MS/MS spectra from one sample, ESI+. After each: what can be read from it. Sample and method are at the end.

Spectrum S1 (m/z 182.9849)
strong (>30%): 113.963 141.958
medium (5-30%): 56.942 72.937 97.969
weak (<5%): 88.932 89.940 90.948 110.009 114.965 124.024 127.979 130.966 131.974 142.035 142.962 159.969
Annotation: Likely inorganic or metal-containing ion. Estimated probability 0.80. Retention 0.9 min.

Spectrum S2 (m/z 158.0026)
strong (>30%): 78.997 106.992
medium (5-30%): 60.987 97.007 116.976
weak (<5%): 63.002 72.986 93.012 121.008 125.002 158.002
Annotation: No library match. No formula scored well. Retention 0.9 min.

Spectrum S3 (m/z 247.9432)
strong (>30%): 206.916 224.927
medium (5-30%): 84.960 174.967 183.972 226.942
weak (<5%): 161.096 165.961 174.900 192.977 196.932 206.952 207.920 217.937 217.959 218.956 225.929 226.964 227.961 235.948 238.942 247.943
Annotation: Likely inorganic or metal-containing ion. Estimated probability 0.80. Retention 1.0 min.

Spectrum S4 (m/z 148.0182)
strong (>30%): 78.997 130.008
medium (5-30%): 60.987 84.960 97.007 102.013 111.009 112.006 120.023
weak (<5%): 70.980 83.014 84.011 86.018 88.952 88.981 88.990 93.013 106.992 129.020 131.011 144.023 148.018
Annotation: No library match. No formula scored well. Retention 1.0 min.

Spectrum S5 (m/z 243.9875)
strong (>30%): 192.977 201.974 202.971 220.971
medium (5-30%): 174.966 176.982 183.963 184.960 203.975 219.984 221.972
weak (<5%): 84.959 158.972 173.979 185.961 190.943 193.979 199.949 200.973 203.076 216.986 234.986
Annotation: Likely inorganic or metal-containing ion. Estimated probability 0.80. Retention 1.0 min.

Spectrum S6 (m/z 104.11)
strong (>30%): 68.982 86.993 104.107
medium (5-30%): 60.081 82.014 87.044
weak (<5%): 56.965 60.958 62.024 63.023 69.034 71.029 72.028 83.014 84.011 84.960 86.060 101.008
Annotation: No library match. No formula scored well. Retention 1.0 min.

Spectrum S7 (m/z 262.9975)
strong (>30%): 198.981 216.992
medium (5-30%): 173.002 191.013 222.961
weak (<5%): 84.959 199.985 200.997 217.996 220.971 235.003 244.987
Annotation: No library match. No formula scored well. Retention 1.1 min.

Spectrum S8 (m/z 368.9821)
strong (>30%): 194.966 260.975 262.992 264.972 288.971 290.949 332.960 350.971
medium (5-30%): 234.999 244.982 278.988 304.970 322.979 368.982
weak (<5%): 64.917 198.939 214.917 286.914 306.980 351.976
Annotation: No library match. No formula scored well. Retention 1.1 min.

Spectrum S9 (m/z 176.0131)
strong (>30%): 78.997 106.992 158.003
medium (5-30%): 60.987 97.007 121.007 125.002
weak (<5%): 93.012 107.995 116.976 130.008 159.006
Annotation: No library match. No formula scored well. Retention 1.1 min.

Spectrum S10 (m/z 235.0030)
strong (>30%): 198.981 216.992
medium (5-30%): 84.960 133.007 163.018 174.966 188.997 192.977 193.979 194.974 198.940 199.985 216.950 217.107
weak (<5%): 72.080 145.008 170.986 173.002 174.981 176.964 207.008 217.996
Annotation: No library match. No formula scored well. Retention 1.1 min.

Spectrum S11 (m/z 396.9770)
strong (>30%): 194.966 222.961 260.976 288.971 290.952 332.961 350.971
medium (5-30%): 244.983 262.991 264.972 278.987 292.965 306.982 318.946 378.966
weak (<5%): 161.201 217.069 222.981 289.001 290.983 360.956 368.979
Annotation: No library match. No formula scored well. Retention 1.1 min.

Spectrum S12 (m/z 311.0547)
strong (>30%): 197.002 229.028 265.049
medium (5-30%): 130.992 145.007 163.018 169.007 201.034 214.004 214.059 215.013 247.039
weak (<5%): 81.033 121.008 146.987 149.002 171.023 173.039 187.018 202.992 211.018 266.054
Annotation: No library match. No formula scored well. Retention 1.2 min.

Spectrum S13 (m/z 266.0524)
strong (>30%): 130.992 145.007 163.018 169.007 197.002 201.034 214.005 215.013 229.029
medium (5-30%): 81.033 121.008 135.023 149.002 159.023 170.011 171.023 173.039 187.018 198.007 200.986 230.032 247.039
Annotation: Tentatively OCC1OC2(N=C(S)N=C2O)C(O)C(O)C1O (C8H12N2O6S, [M+H]+). The selected precursor is its M+1 isotope peak. Estimated probability 0.54. Retention 1.2 min.

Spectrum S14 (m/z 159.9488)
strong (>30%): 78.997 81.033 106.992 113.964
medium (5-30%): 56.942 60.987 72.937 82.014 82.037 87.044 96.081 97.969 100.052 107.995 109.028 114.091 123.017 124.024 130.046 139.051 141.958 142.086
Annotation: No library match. No formula scored well. Retention 1.2 min.

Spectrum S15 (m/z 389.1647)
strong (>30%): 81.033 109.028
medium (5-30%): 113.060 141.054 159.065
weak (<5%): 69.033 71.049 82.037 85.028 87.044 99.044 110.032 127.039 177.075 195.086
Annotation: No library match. No formula scored well. Retention 1.2 min.

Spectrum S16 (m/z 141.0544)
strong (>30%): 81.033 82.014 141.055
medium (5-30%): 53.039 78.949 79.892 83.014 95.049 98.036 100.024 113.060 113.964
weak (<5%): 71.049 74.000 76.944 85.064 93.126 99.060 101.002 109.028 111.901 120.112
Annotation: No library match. No formula scored well. Small ions: 53.039 C4H5+. Retention 1.2 min.

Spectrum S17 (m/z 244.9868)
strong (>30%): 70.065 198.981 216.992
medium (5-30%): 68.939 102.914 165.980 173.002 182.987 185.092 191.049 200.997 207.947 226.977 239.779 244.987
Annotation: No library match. No formula scored well. Retention 1.2 min.

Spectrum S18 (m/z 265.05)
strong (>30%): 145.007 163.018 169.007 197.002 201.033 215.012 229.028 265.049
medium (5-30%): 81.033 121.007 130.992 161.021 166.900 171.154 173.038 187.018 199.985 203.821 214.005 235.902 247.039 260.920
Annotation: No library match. No formula scored well. Retention 1.2 min.

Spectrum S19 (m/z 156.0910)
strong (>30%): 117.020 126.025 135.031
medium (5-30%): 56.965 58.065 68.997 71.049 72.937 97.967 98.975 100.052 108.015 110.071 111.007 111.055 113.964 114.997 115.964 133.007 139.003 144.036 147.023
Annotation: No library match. No formula scored well. Small ions: 111.055 C5H7N2O+. Retention 1.2 min.

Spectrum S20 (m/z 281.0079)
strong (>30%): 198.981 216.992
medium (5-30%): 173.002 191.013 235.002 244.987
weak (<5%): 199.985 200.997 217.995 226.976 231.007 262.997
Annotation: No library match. No formula scored well. Retention 1.2 min.

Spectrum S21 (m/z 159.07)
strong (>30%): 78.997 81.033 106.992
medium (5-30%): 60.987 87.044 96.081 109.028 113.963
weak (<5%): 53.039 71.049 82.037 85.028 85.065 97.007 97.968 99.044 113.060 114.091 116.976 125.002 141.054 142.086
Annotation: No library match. No formula scored well. Small ions: 96.081 C6H10N+. Retention 1.3 min.

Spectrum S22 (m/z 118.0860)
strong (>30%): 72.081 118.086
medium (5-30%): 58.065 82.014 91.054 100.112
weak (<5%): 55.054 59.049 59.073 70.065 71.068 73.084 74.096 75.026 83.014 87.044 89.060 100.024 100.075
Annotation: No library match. No formula scored well. Small ions: 72.081 C4H10N+, 58.065 C3H8N+, 55.054 C4H7+. Retention 1.3 min.

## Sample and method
Listed for the study as a whole: Bacteria, Fungi
Instrument: Q Exactive Plus
Run details: method: reverse phase LC-MS/MS, Q Exactive Plus; material: wood shavings extract; extract: 50% methanol soak
Title: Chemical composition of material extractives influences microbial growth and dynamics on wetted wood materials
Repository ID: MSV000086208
